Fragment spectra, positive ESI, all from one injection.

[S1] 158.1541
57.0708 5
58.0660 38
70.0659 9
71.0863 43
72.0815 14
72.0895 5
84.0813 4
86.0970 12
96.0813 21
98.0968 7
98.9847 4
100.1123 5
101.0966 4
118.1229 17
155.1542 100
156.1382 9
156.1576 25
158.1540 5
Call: C9H20NO+; most likely C9H19NO as [M+H]+. No structure assigned. The spectrum may be mixed. RT = 375 s Collision energy 30.
Peak assignments: 57.0708 C4H9+; 58.0660 C3H8N+; 70.0659 C4H8N+ loss of C5H12O; 71.0863 C5H11+ loss of C4H9NO; 72.0815 C4H10N+ loss of C5H10O; 84.0813 C5H10N+ loss of C4H10O; 86.0970 C5H12N+ loss of C4H8O; 96.0813 C6H10N+ loss of C3H10O; 98.0968 C6H12N+ loss of C3H8O; 100.1123 C6H14N+ loss of C3H6O; 118.1229 C6H16NO+ loss of C3H4; 158.1540 precursor

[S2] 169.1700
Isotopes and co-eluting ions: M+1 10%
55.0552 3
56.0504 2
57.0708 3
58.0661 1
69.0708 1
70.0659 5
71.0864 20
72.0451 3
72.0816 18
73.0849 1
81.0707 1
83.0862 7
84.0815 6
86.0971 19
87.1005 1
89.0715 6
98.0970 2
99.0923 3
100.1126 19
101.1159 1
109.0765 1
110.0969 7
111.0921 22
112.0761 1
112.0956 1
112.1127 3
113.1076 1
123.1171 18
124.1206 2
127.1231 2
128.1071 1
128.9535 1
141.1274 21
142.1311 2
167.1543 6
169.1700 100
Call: Best ion formula, uncertain: C10H21N2+. RT = 380 s Collision energy 30.
Peak assignments: 55.0552 C4H7+; 56.0504 C3H6N+; 57.0708 C4H9+; 58.0661 C3H8N+; 69.0708 C5H9+; 70.0659 C4H8N+ loss of C6H13N; 71.0864 C5H11+ loss of C5H10N2; 72.0816 C4H10N+ loss of C6H11N; 81.0707 C6H9+ loss of C4H12N2; 83.0862 C6H11+ loss of C4H10N2; 84.0815 C5H10N+ loss of C5H11N; 86.0971 C5H12N+ loss of C5H9N; 98.0970 C6H12N+ loss of C4H9N; 99.0923 C5H11N2+ loss of C5H10; 100.1126 C6H14N+ loss of C4H7N; 110.0969 C7H12N+ loss of C3H9N; 111.0921 C6H11N2+ loss of C4H10; 112.1127 C7H14N+ loss of C3H7N; 113.1076 C6H13N2+ loss of C4H8; 123.1171 C9H15+ loss of CH6N2; 127.1231 C7H15N2+ loss of C3H6; 169.1700 precursor

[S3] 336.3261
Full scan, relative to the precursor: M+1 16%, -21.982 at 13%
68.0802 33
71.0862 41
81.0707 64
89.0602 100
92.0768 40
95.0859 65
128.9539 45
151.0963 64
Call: Best ion formula, uncertain: C22H42NO+. This spectrum alone may not be enough to confirm it. Some main peaks are unassigned, so the spectrum may be mixed. RT = 382 s Collision energy 30.

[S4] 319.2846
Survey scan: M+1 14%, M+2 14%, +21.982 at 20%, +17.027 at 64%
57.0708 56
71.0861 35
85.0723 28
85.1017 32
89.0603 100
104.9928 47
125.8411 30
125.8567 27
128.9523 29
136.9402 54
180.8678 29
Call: C18H39O4+; most likely C18H38O4 as [M+H]+. No structure assigned. Some main peaks are unassigned, so the spectrum may be mixed. RT = 382 s Collision energy 30.

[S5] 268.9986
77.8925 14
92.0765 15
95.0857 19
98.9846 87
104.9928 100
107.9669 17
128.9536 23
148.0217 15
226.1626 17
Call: Likely salt cluster ion: C6H9O6Na4+. This scan alone may not settle the call. The spectrum may be mixed. RT = 384 s Collision energy 30.

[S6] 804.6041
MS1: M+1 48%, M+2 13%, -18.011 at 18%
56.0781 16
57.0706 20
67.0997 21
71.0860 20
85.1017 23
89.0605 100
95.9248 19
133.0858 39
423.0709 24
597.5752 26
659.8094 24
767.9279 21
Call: Low-mass fragments fit 89.0605 C4H9O2+, 85.1017 C6H13+, 71.0860 C5H11+, 57.0706 C4H9+. Possible markers: 89.0605 (polyethylene glycol unit). RT = 385 s Collision energy 30.

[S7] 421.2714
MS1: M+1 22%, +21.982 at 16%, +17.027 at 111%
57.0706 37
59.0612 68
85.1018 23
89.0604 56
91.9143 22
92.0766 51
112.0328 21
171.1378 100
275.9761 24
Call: Low-mass fragments fit 89.0604 C4H9O2+, 85.1018 C6H13+. Possible markers: 89.0604 (polyethylene glycol unit). RT = 388 s Collision energy 30.

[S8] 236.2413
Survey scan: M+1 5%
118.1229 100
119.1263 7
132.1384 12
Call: Unknown. RT = 389 s Collision energy 30.

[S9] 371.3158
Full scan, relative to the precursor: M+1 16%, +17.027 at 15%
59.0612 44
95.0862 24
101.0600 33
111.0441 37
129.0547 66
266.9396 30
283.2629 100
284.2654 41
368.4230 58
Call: Best ion formula, uncertain: C22H43O4+. RT = 390 s Collision energy 30.

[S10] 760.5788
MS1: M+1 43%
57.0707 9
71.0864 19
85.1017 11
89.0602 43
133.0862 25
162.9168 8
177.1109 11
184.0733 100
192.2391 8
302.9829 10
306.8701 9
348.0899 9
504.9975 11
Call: Low-mass fragments fit 133.0862 C6H13O3+, 89.0602 C4H9O2+, 85.1017 C6H13+. Possible markers: 133.0862 (polyethylene glycol unit), 89.0602 (polyethylene glycol unit). RT = 391 s Collision energy 30.

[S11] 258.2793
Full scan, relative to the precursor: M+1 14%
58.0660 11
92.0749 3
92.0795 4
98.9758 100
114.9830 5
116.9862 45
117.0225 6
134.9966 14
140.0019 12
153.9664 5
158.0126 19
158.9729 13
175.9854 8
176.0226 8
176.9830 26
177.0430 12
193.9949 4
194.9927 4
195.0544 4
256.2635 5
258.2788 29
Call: Best ion formula, uncertain: C16H36NO+. Possibly formed in the source. Some main peaks are unassigned, so the spectrum may be mixed. RT = 391 s Collision energy 30.

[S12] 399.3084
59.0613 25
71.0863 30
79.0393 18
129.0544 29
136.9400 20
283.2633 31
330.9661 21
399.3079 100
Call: The ion is C21H44NaO5+. This ion alone may not settle the call. The spectrum may be mixed. RT = 399 s Collision energy 30.

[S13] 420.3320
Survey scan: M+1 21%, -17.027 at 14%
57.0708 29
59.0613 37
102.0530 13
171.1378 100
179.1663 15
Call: C22H46NO6+; most likely C22H42O6 as [M+NH4]+. No structure assigned. This scan alone may not settle the call. RT = 399 s Collision energy 30.
Peak assignments: 57.0708 C4H9+; 171.1378 C10H19O2+
Ranked candidates for C22H42O6 [M+NH4]+: Triethylene glycol bis(2-ethylhexanoate), CCCCC(CC)C(=O)OCCOCCOCCOC(=O)C(CC)CCCC 0.27; 2-[2-(2-octanoyloxyethoxy)ethoxy]ethyl octanoate, CCCCCCCC(=O)OCCOCCOCCOC(=O)CCCCCCC 0.04; none of these 0.69

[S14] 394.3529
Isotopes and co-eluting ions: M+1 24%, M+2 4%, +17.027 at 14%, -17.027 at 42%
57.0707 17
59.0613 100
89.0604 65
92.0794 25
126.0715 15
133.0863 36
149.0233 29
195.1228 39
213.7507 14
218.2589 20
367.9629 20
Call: Best ion formula, uncertain: C21H48NO5+. This spectrum alone may not be enough to confirm it. RT = 406 s Collision energy 30.

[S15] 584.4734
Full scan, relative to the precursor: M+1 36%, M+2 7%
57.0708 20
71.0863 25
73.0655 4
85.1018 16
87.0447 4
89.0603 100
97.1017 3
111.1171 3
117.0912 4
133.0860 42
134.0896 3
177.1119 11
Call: [M+NH4]+ of C30H62O9; a weak lead is CCCCCCCCCCCCCCOCCOCCOCCOCCOCCOCCOCCOCCO or something close to it. Class: Organooxygen compounds. RT = 407 s Collision energy 30.
Peak assignments: 57.0708 C4H9+; 71.0863 C5H11+; 73.0655 C4H9O+; 85.1018 C6H13+; 87.0447 C4H7O2+; 89.0603 C4H9O2+; 133.0860 C6H13O3+; 177.1119 C8H17O4+
Ranked candidates for C30H62O9 [M+NH4]+: CCCCCCCCCCCCCCOCCOCCOCCOCCOCCOCCOCCOCCO 0.60; none of these 0.40

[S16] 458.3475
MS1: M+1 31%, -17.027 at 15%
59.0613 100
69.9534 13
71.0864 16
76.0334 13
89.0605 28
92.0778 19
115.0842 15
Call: Best ion formula, uncertain: C25H48NO6+. This scan alone may not settle the call. Some main peaks are unassigned, so the spectrum may be mixed. RT = 411 s Collision energy 30.

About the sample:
Organism: Homo sapiens
Mass spectrometer: Thermo Q Exactive Orbitrap
This injection: genotype: IFITM3 overexpression; strain: K562; material: cultured cells; chromatography: Reversed phase; ACQUITY UPLC HSS T3 (150 x 2.1mm,1.8um); group: K562 Oe-IFITM3
Study: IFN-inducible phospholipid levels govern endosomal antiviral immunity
